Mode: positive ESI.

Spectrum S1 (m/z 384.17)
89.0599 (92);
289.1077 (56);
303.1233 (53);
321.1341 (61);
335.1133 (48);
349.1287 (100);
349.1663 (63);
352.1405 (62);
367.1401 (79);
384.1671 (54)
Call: Reads as metal adduct ion. It comes off at 305 s.

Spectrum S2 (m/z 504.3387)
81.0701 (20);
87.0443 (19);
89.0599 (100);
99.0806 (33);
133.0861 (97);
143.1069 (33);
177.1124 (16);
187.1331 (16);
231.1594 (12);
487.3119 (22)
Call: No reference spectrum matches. No confident formula. Small ions: 143.1069 C8H15O2+, 133.0861 C6H13O3+, 99.0806 C6H11O+, 89.0599 C4H9O2+, 87.0443 C4H7O2+, 81.0701 C6H9+. Possible markers: 133.0861 (polyethylene glycol unit), 89.0599 (polyethylene glycol unit). It comes off at 307 s.

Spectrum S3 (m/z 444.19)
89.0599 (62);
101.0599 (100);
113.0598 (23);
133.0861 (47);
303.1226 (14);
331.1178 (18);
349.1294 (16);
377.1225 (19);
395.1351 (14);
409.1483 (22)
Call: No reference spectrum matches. No confident formula. Small ions: 133.0861 C6H13O3+, 113.0598 C6H9O2+, 101.0599 C5H9O2+, 89.0599 C4H9O2+. Possible markers: 133.0861 (polyethylene glycol unit), 89.0599 (polyethylene glycol unit). It comes off at 308 s.

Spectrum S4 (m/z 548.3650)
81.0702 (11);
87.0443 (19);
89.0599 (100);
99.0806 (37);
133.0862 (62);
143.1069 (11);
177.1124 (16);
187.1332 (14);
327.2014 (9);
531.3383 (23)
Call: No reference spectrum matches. No confident formula. Small ions: 143.1069 C8H15O2+, 133.0862 C6H13O3+, 99.0806 C6H11O+, 89.0599 C4H9O2+, 87.0443 C4H7O2+, 81.0702 C6H9+. Possible markers: 133.0862 (polyethylene glycol unit), 89.0599 (polyethylene glycol unit). It comes off at 309 s.

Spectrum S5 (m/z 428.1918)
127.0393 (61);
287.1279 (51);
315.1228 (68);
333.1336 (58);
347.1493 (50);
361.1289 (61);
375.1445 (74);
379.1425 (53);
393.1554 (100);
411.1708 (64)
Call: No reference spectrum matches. No confident formula. Small ions: 127.0393 C6H7O3+. It comes off at 309 s.

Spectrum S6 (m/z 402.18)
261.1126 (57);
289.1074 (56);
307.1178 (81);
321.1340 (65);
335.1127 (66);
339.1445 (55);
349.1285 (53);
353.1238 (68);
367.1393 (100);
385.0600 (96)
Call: Reads as calcium adduct ion (CaC17H32NO7+). It comes off at 309 s.

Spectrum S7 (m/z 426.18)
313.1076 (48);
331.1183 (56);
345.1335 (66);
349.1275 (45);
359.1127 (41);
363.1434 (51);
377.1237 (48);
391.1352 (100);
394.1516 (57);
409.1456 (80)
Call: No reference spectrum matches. No confident formula. It comes off at 310 s.

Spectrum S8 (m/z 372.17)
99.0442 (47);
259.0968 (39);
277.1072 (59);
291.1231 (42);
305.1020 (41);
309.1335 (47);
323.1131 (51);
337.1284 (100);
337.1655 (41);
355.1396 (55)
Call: Reads as calcium adduct ion (CaC16H30NO6+). It comes off at 312 s.

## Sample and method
Source given for the study: environmental samples
MS platform: Q Exactive
Material: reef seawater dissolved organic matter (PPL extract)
Extract: solid-phase extraction (PPL)
Setting: coral reef, Moorea
Study: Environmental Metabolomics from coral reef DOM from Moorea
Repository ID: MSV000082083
